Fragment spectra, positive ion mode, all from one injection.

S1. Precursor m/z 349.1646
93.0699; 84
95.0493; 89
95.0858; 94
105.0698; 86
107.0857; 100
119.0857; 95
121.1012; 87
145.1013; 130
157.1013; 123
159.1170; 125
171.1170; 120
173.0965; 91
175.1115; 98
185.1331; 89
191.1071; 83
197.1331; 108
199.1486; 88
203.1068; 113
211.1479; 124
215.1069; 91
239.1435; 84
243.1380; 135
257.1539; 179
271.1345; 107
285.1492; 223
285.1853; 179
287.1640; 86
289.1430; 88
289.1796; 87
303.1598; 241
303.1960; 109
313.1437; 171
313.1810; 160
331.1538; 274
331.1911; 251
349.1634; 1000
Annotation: Likely formula C19H24O6 ([M+H]+, ion C19H25O6+). Retention time: 485 s.
Fragment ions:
  93.0699 = C7H9+
  95.0493 = C6H7O+
  95.0858 = C7H11+
  105.0698 = C8H9+
  107.0857 = C8H11+
  119.0857 = C9H11+
  121.1012 = C9H13+
  145.1013 = C11H13+
  157.1013 = C12H13+ loss of C7H12O6
  159.1170 = C12H15+ loss of C7H10O6
  171.1170 = C13H15+ loss of C6H10O6
  173.0965 = C12H13O+ loss of C7H12O5
  175.1115 = C12H15O+ loss of C7H10O5
  185.1331 = C14H17+ loss of C5H8O6
  191.1071 = C12H15O2+ loss of C7H10O4
  197.1331 = C15H17+ loss of C4H8O6
  199.1486 = C15H19+ loss of C4H6O6
  203.1068 = C13H15O2+ loss of C6H10O4
  211.1479 = C16H19+ loss of C3H6O6
  215.1069 = C14H15O2+ loss of C5H10O4
  239.1435 = C17H19O+ loss of C2H6O5
  243.1380 = C16H19O2+ loss of C3H6O4
  257.1539 = C17H21O2+ loss of C2H4O4
  285.1492 = C18H21O3+ loss of CH2O2 + H2O
  287.1640 = C18H23O3+ loss of CH2O3
  289.1430 = C17H21O4+ loss of C2H4O2
  303.1598 = C18H23O4+ loss of CH2O2
  313.1437 = C19H21O4+ loss of 2 H2O
  331.1538 = C19H23O5+ loss of H2O
  349.1634 = precursor

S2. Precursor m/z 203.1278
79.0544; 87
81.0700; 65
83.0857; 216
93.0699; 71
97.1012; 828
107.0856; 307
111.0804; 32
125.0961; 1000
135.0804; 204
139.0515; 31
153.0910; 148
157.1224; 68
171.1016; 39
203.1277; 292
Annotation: Tentatively COC(=O)CCCCCCCC(=O)O or a related isomer (C10H18O4, [M+H]+). Retention time: 486 s.
Fragment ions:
  79.0544 = C6H7+ loss of C4H12O4
  81.0700 = C6H9+ loss of C4H10O4
  83.0857 = C6H11+ loss of C4H8O4
  93.0699 = C7H9+ loss of C3H10O4
  97.1012 = C7H13+ loss of C3H6O4
  107.0856 = C8H11+ loss of C2H8O4
  125.0961 = C8H13O+ loss of C2H6O3
  135.0804 = C9H11O+ loss of CH8O3
  153.0910 = C9H13O2+ loss of CH6O2
  157.1224 = C9H17O2+ loss of CH2O2
  203.1277 = precursor
Chance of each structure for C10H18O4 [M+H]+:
  0.39 COC(=O)CCCCCCCC(=O)O
  0.09 Sebacic acid, O=C(O)CCCCCCCCC(=O)O
  0.52 none of these

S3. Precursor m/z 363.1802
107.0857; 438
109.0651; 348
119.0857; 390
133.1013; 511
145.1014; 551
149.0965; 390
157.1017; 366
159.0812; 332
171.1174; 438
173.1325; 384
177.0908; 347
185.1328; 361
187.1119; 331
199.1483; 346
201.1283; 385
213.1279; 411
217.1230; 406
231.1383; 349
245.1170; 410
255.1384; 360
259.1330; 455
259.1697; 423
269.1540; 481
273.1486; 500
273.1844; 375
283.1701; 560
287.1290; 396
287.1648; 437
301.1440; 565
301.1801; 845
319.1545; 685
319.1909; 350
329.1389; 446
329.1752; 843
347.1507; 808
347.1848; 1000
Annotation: Composition C20H27O6+; not identified further. Retention time: 481 s.
Fragment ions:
  107.0857 = C8H11+
  109.0651 = C7H9O+
  119.0857 = C9H11+
  133.1013 = C10H13+
  145.1014 = C11H13+
  149.0965 = C10H13O+
  157.1017 = C12H13+
  159.0812 = C11H11O+
  171.1174 = C13H15+ loss of C7H12O6
  173.1325 = C13H17+ loss of C7H10O6
  177.0908 = C11H13O2+ loss of C9H14O4
  185.1328 = C14H17+ loss of C6H10O6
  187.1119 = C13H15O+ loss of C7H12O5
  199.1483 = C15H19+ loss of C5H8O6
  201.1283 = C14H17O+ loss of C6H10O5
  213.1279 = C15H17O+ loss of C5H10O5
  217.1230 = C14H17O2+ loss of C6H10O4
  231.1383 = C15H19O2+ loss of C5H8O4
  245.1170 = C15H17O3+ loss of C5H10O3
  255.1384 = C17H19O2+ loss of C3H8O4
  259.1330 = C16H19O3+ loss of C4H8O3
  259.1697 = C17H23O2+ loss of C3H4O4
  269.1540 = C18H21O2+ loss of C2H6O4
  273.1486 = C17H21O3+ loss of C3H6O3
  273.1844 = C18H25O2+ loss of C2H2O4
  283.1701 = C19H23O2+ loss of CH4O4
  287.1290 = C17H19O4+ loss of C3H8O2
  287.1648 = C18H23O3+ loss of C2H4O3
  301.1440 = C18H21O4+ loss of C2H6O2
  301.1801 = C19H25O3+ loss of CH2O3
  319.1545 = C18H23O5+ loss of C2H4O
  319.1909 = C19H27O4+ loss of CO2
  329.1389 = C19H21O5+ loss of CH6O

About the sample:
Acquired on: Q Exactive
This injection: run type: blank; method: C18 reverse phase, Q Exactive, positive ESI
Data set: Lab ETNP 2017 and 2018
